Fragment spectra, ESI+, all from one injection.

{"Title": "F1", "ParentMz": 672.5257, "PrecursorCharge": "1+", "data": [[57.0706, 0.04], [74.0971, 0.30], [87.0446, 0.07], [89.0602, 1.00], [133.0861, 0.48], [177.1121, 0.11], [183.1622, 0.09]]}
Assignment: Ion formula probably C34H74NO11+. Likely class: Organooxygen compounds. Retention 647 s.
Annotated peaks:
  m/z 87.0446 C4H7O2+
  m/z 89.0602 C4H9O2+
  m/z 133.0861 C6H13O3+
  m/z 177.1121 C8H17O4+

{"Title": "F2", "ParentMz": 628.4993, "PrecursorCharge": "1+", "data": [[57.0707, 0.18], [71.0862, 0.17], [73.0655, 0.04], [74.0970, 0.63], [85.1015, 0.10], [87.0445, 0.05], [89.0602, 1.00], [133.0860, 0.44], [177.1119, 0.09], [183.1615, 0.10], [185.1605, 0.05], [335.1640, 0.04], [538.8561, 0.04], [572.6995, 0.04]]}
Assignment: Ion formula probably C32H70NO10+. Likely class: Organooxygen compounds. Retention 654 s.
Annotated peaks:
  m/z 57.0707 C4H9+
  m/z 71.0862 C5H11+
  m/z 73.0655 C4H9O+
  m/z 85.1015 C6H13+
  m/z 87.0445 C4H7O2+
  m/z 89.0602 C4H9O2+
  m/z 133.0860 C6H13O3+
  m/z 177.1119 C8H17O4+

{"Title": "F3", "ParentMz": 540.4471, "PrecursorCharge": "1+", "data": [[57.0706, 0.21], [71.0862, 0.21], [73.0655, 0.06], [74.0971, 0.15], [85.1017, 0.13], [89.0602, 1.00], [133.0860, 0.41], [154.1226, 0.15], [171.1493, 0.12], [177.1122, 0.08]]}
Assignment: Tentatively CCCCCCCCCCCCCCOCCOCCOCCOCCOCCOCCOCCO or a related isomer (C28H58O8, [M+NH4]+). Likely class: Organooxygen compounds. Retention 656 s.
Annotated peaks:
  m/z 57.0706 C4H9+
  m/z 71.0862 C5H11+
  m/z 73.0655 C4H9O+
  m/z 85.1017 C6H13+
  m/z 154.1226 C9H16NO+
Possible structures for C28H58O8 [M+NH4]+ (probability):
  CCCCCCCCCCCCCCOCCOCCOCCOCCOCCOCCOCCO: 59%
  none of these: 41%

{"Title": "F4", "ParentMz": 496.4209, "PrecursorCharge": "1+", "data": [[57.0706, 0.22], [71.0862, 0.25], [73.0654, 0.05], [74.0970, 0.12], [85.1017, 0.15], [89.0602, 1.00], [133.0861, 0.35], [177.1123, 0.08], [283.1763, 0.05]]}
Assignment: Tentatively 3,6,9,12,15,18-Hexaoxadotriacontan-1-ol, CCCCCCCCCCCCCCOCCOCCOCCOCCOCCOCCO or a related isomer (C26H54O7, [M+NH4]+). Likely class: Organooxygen compounds. Retention 656 s.
Annotated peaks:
  m/z 57.0706 C4H9+
  m/z 71.0862 C5H11+
  m/z 73.0654 C4H9O+
  m/z 85.1017 C6H13+
  m/z 283.1763 C12H27O7+
Possible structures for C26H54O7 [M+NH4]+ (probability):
  3,6,9,12,15,18-Hexaoxadotriacontan-1-ol, CCCCCCCCCCCCCCOCCOCCOCCOCCOCCOCCO: 58%
  none of these: 42%

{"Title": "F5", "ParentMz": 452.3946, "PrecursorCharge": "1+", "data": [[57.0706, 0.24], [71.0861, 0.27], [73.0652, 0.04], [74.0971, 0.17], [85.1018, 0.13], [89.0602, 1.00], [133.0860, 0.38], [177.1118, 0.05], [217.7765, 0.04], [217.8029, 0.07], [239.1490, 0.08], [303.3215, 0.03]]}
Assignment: Tentatively CCCCCCCCCCCCCCOCCOCCOCCOCCOCCO or a related isomer (C24H50O6, [M+NH4]+). Likely class: Organooxygen compounds. Retention 657 s.
Annotated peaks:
  m/z 57.0706 C4H9+
  m/z 71.0861 C5H11+
  m/z 73.0652 C4H9O+
  m/z 85.1018 C6H13+
  m/z 239.1490 C10H23O6+
Possible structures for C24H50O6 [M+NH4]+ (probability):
  CCCCCCCCCCCCCCOCCOCCOCCOCCOCCO: 53%
  none of these: 47%

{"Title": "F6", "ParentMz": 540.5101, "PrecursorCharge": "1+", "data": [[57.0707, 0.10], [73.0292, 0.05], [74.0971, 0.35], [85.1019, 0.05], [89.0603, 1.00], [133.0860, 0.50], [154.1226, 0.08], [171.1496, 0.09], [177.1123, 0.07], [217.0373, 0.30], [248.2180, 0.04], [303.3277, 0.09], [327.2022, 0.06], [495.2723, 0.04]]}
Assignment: Small ions: 171.1496 C9H19N2O+, 133.0860 C6H13O3+, 89.0603 C4H9O2+, 85.1019 C6H13+, 74.0971 C4H12N+. Commonly read as 133.0860 (polyethylene glycol unit), 89.0603 (polyethylene glycol unit), though other structures fit. No confident formula. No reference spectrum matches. Retention 658 s.

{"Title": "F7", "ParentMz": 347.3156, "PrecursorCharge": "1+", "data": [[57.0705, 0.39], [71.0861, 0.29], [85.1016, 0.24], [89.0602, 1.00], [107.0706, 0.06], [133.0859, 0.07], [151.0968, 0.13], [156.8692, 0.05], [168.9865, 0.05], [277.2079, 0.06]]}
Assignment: Likely 2-[2-(2-tetradecoxyethoxy)ethoxy]ethanol, CCCCCCCCCCCCCCOCCOCCOCCO or a close isomer (C20H42O4, [M+H]+). Likely class: Organooxygen compounds. Retention 659 s.
Annotated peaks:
  m/z 57.0705 C4H9+
  m/z 71.0861 C5H11+
  m/z 85.1016 C6H13+
  m/z 107.0706 C4H11O3+
  m/z 151.0968 C6H15O4+
Possible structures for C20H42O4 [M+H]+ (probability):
  2-[2-(2-tetradecoxyethoxy)ethoxy]ethanol, CCCCCCCCCCCCCCOCCOCCOCCO: 71%
  none of these: 29%

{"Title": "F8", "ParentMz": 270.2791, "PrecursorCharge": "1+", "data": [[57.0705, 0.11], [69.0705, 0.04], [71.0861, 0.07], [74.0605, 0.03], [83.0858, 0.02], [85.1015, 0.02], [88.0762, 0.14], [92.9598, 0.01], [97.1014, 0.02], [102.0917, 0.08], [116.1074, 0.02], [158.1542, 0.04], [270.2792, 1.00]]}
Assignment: Tentatively Heptadecanamide, CCCCCCCCCCCCCCCCC(N)=O or a related isomer (C17H35NO, [M+H]+). Likely class: Fatty Acyls. Retention 659 s.
Annotated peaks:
  m/z 57.0705 C4H9+
  m/z 69.0705 C5H9+
  m/z 71.0861 C5H11+
  m/z 74.0605 C3H8NO+
  m/z 83.0858 C6H11+
  m/z 85.1015 C6H13+
  m/z 88.0762 C4H10NO+
  m/z 97.1014 C7H13+
  m/z 102.0917 C5H12NO+
  m/z 116.1074 C6H14NO+
  m/z 158.1542 C9H20NO+
  m/z 270.2792 precursor
Possible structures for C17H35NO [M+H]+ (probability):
  Heptadecanamide, CCCCCCCCCCCCCCCCC(N)=O: 59%
  none of these: 41%

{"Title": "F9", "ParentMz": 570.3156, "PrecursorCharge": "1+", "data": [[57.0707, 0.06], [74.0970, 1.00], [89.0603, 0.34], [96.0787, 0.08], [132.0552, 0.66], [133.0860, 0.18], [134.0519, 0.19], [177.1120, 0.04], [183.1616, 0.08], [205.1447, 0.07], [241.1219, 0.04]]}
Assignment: Small ions: 133.0860 C6H13O3+, 89.0603 C4H9O2+, 74.0970 C4H12N+. Commonly read as 133.0860 (polyethylene glycol unit), 89.0603 (polyethylene glycol unit), though other structures fit. No confident formula. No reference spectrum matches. Retention 660 s.

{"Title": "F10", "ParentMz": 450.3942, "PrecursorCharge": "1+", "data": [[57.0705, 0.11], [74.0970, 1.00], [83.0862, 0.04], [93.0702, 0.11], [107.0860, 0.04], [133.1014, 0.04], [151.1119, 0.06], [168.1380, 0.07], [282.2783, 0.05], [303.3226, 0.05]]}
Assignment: Ion formula probably C28H52NO3+. Retention 661 s.
Annotated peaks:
  m/z 57.0705 C4H9+
  m/z 74.0970 C4H12N+
  m/z 93.0702 C7H9+
  m/z 151.1119 C10H15O+
  m/z 168.1380 C10H18NO+

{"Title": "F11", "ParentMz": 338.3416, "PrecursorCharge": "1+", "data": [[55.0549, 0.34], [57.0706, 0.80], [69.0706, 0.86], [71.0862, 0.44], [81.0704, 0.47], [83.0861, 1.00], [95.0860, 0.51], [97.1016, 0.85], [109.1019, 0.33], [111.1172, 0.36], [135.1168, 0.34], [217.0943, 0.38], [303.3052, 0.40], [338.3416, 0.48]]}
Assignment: Likely formula C22H43NO ([M+H]+, ion C22H44NO+). Likely class: Fatty Acyls. Retention 665 s.
Annotated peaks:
  m/z 55.0549 C4H7+
  m/z 57.0706 C4H9+
  m/z 69.0706 C5H9+
  m/z 71.0862 C5H11+
  m/z 81.0704 C6H9+
  m/z 83.0861 C6H11+
  m/z 95.0860 C7H11+
  m/z 97.1016 C7H13+
  m/z 109.1019 C8H13+
  m/z 111.1172 C8H15+
  m/z 135.1168 C10H15+
  m/z 303.3052 C22H39+
  m/z 338.3416 precursor

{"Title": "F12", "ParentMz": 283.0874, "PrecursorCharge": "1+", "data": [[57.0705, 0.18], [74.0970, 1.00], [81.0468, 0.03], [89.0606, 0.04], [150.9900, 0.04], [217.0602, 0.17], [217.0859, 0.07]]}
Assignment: Small ions: 74.0970 C4H12N+, 57.0705 C4H9+. No confident formula. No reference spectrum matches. Retention 666 s.

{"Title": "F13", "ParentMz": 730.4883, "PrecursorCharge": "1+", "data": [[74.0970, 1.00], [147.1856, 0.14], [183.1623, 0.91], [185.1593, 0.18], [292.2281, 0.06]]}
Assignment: Small ions: 74.0970 C4H12N+. Formula candidates: C42H68NO9+ (score 0.29, explains 63%). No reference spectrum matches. Retention 668 s.

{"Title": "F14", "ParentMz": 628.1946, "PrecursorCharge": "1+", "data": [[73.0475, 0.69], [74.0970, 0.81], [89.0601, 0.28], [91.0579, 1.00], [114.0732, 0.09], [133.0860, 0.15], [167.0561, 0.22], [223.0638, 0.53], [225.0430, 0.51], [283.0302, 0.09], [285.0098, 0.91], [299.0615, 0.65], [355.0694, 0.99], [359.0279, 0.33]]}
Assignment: Reads as siloxane background ion. Retention 669 s.

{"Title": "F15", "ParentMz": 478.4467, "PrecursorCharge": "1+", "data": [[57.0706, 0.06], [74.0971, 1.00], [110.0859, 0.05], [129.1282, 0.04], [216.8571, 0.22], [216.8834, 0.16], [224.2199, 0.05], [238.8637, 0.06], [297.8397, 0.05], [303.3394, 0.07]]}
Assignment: Small ions: 74.0971 C4H12N+, 57.0706 C4H9+. No confident formula. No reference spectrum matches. Retention 670 s.

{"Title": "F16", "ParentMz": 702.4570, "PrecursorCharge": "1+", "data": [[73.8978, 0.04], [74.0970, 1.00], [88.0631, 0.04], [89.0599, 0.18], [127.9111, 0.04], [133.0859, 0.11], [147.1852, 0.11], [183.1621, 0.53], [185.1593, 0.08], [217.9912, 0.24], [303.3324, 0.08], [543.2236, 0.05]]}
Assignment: Small ions: 133.0859 C6H13O3+, 89.0599 C4H9O2+, 74.0970 C4H12N+. Commonly read as 89.0599 (polyethylene glycol unit), though other structures fit. No confident formula. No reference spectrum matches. Retention 671 s.

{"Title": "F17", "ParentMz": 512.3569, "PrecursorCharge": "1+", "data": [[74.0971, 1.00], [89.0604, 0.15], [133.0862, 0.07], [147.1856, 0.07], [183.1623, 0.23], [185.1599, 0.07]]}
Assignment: Small ions: 133.0862 C6H13O3+, 89.0604 C4H9O2+, 74.0971 C4H12N+. Commonly read as 89.0604 (polyethylene glycol unit), though other structures fit. Formula candidates: C28H50NO7+ (score 0.28, explains 66%). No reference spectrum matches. Retention 672 s.

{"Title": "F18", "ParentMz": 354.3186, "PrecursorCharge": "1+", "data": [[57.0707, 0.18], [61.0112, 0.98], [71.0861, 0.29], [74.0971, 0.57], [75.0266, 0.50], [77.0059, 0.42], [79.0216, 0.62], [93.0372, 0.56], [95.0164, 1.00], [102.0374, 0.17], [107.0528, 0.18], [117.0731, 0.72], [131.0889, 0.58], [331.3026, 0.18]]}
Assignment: Small ions: 74.0971 C4H12N+, 71.0861 C5H11+. No confident formula. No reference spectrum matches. Retention 672 s.

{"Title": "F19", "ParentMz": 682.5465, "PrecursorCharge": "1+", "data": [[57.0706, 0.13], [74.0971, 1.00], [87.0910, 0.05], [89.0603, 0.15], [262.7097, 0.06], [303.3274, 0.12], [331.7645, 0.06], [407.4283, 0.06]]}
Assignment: Ion formula probably C36H76NO10+. This ion alone may not settle the call. Retention 682 s.
Annotated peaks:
  m/z 57.0706 C4H9+
  m/z 74.0971 C4H12N+

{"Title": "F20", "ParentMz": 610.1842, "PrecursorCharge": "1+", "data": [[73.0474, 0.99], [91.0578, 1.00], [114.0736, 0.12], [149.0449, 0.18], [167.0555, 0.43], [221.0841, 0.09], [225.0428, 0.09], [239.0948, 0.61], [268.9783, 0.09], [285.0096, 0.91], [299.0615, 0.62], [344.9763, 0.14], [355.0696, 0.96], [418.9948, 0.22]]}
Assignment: Reads as siloxane background ion. Retention 683 s.

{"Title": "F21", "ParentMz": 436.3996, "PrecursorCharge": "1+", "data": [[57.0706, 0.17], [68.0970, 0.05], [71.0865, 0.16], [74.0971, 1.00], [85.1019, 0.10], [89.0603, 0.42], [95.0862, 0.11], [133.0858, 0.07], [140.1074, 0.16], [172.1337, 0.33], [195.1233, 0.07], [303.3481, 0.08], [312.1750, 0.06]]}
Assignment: Ion formula probably C24H54NO5+. Retention 683 s.
Annotated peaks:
  m/z 57.0706 C4H9+
  m/z 71.0865 C5H11+
  m/z 85.1019 C6H13+
  m/z 95.0862 C7H11+
  m/z 172.1337 C9H18NO2+
  m/z 195.1233 C8H19O5+

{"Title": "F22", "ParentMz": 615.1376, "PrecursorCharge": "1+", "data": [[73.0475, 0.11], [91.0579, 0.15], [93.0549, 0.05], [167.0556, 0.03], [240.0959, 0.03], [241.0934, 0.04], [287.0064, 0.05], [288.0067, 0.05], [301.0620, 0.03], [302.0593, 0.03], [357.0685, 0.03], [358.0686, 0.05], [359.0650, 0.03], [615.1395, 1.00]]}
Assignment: Small ions: 93.0549 C3H9O3+. No confident formula. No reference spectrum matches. Retention 684 s.

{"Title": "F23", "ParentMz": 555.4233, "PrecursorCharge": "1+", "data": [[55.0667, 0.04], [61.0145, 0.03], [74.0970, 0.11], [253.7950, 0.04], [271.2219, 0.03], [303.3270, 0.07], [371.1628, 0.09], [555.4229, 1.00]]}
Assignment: Composition C30H60NaO7+; not identified further. This ion alone may not settle the call. Retention 685 s.

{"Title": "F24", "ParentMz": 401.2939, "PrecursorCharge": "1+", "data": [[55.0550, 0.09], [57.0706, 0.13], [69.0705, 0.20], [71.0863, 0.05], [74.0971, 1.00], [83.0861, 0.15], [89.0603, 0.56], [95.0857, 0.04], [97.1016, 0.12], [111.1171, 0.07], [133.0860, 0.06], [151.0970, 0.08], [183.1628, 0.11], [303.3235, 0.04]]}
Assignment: Small ions: 151.0970 C6H15O4+, 133.0860 C6H13O3+, 111.1171 C8H15+, 97.1016 C7H13+, 89.0603 C4H9O2+, 83.0861 C6H11+, 74.0971 C4H12N+, 69.0705 C5H9+. Commonly read as 89.0603 (polyethylene glycol unit), though other structures fit. No confident formula. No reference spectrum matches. Retention 685 s.

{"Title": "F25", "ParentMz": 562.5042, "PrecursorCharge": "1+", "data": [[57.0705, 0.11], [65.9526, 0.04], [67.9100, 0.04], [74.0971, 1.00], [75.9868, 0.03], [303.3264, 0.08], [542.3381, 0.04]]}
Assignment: Small ions: 74.0971 C4H12N+, 57.0705 C4H9+. Formula candidates: C32H68NO6+ (score 0.62, explains 55%). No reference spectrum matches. Retention 685 s.

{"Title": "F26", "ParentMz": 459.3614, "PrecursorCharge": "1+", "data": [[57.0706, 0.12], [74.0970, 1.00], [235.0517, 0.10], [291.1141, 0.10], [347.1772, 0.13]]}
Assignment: Small ions: 74.0970 C4H12N+. Formula candidates: C25H51N2O3S+ (score 0.14, explains 53%). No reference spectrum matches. Retention 686 s.

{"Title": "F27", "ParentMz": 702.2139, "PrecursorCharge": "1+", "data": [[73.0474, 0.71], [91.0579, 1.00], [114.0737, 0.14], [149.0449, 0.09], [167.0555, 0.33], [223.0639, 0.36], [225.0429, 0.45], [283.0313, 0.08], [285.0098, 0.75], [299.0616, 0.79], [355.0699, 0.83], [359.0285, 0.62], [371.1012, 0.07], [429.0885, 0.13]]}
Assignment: Reads as siloxane background ion. Retention 688 s.

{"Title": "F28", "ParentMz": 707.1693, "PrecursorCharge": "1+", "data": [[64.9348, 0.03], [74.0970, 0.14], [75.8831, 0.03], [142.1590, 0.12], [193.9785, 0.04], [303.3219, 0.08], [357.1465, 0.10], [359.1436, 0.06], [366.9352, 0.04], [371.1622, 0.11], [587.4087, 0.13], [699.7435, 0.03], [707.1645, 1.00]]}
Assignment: Small ions: 142.1590 C9H20N+, 74.0970 C4H12N+. No confident formula. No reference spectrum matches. Retention 688 s.

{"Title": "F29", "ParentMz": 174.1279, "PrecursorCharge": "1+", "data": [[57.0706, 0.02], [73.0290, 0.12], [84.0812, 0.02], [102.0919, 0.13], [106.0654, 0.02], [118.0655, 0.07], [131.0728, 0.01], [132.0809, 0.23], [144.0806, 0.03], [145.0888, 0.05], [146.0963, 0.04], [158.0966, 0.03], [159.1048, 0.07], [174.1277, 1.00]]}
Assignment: [M+H]+ of C12H15N, probably 2,2,4-Trimethyl-1,2-dihydroquinoline, CC1=CC(C)(C)Nc2ccccc21. Likely class: Quinolines and derivatives. Retention 689 s.
Annotated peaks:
  m/z 57.0706 C4H9+
  m/z 84.0812 C5H10N+
  m/z 106.0654 C7H8N+
  m/z 118.0655 C8H8N+
  m/z 132.0809 C9H10N+
  m/z 144.0806 C10H10N+
  m/z 145.0888 C10H11N+•
  m/z 146.0963 C10H12N+
  m/z 158.0966 C11H12N+
  m/z 159.1048 C11H13N+•
  m/z 174.1277 precursor
Possible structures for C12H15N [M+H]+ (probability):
  2,2,4-Trimethyl-1,2-dihydroquinoline, CC1=CC(C)(C)Nc2ccccc21: 76%
  none of these: 24%

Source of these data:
Source given for the study: environmental samples
Instrument: Q Exactive HF
Preparation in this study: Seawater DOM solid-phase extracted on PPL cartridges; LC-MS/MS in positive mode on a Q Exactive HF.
This injection: method: LC-MS/MS positive mode, Q Exactive HF; setting: ocean cast 33; material: seawater dissolved organic matter; extract: PPL solid-phase extraction
Project: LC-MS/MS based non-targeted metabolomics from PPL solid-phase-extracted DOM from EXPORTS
